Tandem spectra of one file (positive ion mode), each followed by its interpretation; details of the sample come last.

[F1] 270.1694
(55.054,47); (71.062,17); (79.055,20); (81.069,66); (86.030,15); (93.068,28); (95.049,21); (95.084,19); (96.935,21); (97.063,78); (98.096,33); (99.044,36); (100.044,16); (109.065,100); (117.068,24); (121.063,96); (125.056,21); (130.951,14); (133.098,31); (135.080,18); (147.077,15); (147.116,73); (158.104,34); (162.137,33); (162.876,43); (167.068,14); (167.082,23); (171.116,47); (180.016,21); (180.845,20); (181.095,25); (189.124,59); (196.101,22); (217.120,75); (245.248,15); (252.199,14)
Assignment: Tentative composition C14H24NO4+. Much of the strong signal is not assigned to this ion.

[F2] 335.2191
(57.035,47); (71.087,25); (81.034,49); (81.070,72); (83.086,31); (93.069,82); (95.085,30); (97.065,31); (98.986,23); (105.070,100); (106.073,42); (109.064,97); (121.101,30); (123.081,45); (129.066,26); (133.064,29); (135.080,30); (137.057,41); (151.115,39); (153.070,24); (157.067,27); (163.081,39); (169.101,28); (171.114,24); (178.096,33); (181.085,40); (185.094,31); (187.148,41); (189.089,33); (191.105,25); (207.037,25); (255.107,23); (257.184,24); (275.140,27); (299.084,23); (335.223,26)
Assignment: Tentative composition C18H32NaO4+. This scan alone may not settle the call. Confidence 0.84.
Annotated peaks: 81.034 = C5H5O+; 81.070 = C6H9+; 93.069 = C7H9+; 95.085 = C7H11+; 97.065 = C6H9O+; 105.070 = C8H9+; 109.064 = C7H9O+; 121.101 = C9H13+; 123.081 = C8H11O+; 133.064 = C9H9O+; 135.080 = C9H11O+; 137.057 = C6H10NaO2+ (loss of C12H22O2); 169.101 = C13H13+ (loss of C5H19NaO4); 181.085 = C10H13O3+ (loss of C8H19NaO); 191.105 = C10H16NaO2+ (loss of C8H16O2)

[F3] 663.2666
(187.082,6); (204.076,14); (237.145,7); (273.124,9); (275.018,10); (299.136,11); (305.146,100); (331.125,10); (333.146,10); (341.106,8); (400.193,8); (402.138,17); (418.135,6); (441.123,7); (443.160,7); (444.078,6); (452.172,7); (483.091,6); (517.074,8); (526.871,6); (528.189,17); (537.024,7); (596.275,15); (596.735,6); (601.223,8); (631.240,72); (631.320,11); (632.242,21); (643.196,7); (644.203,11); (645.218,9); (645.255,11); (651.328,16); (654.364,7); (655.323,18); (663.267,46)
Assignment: Losses from the precursor: H2O to 645.255, CH4O to 631.240. Candidate ion formulas, none certain: C37H40N2NaO8+ (69% of fragment height). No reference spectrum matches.

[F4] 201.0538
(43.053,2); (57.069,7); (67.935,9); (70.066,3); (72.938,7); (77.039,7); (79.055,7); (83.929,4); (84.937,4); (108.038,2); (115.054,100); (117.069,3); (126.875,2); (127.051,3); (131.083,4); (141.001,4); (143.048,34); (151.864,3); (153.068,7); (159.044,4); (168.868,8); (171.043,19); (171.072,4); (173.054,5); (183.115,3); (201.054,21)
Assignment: Tentative composition C12H9O3+. This spectrum alone may not be enough to confirm it. Confidence 0.77.
Structure candidates for C12H10O4 [M+H-H2O]+, most likely first: Piperic Acid, O=C(O)C=CC=Cc1ccc2c(c1)OCO2 (30%); none of these (70%)
Annotated peaks: 77.039 = C6H5+ (loss of C6H4O3); 115.054 = C9H7+ (loss of C3H2O3); 143.048 = C10H7O+ (loss of C2H2O2); 171.043 = C11H7O2+ (loss of CH2O); 201.054 = C12H9O3+ precursor

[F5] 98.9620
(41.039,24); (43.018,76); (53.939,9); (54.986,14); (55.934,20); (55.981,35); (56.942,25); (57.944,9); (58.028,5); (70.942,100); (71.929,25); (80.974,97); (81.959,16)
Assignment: Likely inorganic or metal-containing ion. Confidence 0.80.

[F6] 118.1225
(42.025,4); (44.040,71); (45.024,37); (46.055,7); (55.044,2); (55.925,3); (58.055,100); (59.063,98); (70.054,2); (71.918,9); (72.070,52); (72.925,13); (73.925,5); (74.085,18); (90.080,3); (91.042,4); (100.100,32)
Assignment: Tentative composition C6H16NO+. Much of the strong signal is not assigned to this ion.

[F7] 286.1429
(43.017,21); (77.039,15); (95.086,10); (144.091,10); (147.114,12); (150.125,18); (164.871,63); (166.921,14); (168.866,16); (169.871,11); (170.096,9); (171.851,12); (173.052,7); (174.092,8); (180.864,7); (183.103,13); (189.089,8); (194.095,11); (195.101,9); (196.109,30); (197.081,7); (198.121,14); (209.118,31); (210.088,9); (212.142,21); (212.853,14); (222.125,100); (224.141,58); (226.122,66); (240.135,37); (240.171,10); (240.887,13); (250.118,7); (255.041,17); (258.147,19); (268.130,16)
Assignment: Likely formula C17H19NO3 ([M+H]+, ion C17H20NO3+).

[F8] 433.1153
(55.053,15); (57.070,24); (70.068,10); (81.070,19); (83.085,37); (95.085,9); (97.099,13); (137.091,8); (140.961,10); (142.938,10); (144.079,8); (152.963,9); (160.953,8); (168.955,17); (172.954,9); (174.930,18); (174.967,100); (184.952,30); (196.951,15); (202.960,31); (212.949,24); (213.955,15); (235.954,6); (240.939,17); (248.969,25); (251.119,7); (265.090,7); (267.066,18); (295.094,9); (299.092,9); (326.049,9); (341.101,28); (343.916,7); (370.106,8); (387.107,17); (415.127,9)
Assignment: Low-mass fragments fit 95.085 C7H11+, 81.070 C6H9+, 57.070 C4H9+. Formula: undetermined. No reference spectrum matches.

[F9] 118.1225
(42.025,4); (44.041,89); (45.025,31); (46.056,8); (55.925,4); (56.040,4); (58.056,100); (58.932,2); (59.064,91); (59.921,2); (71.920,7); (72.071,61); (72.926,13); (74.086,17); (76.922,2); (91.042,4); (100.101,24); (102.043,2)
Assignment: Tentative composition C6H16NO+. Much of the strong signal is not assigned to this ion.

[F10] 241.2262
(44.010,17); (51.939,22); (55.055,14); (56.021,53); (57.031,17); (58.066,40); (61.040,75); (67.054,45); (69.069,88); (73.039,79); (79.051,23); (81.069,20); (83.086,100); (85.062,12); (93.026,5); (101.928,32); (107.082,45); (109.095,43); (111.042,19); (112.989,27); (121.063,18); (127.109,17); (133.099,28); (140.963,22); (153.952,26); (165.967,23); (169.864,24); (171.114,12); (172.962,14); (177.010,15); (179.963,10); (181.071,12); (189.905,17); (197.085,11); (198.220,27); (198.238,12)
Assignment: Losses from the precursor: HNCO to 198.220. Low-mass fragments fit 83.086 C6H11+, 73.039 C2H5N2O+, 67.054 C5H7+, 58.066 C3H8N+, 55.055 C4H7+. Formula: undetermined. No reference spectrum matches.

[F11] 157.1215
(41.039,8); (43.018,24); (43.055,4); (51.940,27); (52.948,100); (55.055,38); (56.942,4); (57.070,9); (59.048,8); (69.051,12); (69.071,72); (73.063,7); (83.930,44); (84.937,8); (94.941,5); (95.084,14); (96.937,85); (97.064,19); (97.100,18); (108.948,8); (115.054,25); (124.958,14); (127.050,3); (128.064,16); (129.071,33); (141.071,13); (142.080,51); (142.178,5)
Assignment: Losses from the precursor: C2H4O2 to 97.100. Low-mass fragments fit 97.100 C7H13+, 59.048 C3H7O+, 57.070 C4H9+, 43.018 C2H3O+, 41.039 C3H5+. Formula: undetermined. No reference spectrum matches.

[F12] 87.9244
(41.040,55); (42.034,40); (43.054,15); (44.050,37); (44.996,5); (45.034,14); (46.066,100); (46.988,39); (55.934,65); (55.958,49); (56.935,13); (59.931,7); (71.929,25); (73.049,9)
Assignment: Formula: undetermined. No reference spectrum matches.

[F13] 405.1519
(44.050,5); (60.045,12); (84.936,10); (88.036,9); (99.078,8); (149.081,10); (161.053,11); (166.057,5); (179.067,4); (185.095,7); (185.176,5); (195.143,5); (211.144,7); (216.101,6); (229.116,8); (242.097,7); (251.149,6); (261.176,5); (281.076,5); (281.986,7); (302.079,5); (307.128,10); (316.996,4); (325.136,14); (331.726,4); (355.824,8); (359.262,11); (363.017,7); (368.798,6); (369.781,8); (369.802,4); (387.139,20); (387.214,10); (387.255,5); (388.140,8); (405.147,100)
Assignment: Low-mass fragments fit 60.045 C2H6NO+, 44.050 C2H6N+. Formula: undetermined. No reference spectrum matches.

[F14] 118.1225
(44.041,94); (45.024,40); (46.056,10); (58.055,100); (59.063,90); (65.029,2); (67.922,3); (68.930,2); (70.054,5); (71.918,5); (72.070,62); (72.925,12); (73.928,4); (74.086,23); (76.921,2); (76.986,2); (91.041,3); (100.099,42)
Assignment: Tentative composition C6H16NO+. Much of the strong signal is not assigned to this ion.

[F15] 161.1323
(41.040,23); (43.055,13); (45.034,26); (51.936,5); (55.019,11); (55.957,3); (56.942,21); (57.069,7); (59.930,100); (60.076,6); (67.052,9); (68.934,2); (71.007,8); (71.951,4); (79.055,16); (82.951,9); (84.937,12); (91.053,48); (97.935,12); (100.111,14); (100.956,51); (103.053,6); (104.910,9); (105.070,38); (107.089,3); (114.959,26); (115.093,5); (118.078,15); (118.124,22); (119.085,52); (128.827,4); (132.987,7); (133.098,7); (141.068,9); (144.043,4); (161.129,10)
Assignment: Tentative composition C12H17+. Much of the strong signal is not assigned to this ion.

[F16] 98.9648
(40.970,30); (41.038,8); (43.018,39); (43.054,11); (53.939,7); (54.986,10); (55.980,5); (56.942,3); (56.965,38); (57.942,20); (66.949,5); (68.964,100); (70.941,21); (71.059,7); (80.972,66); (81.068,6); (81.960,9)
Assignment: Likely inorganic or metal-containing ion. Confidence 0.65.

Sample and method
Organism: Homo sapiens
Mass spectrometer: 6545 Q-TOF LC/MS
Study: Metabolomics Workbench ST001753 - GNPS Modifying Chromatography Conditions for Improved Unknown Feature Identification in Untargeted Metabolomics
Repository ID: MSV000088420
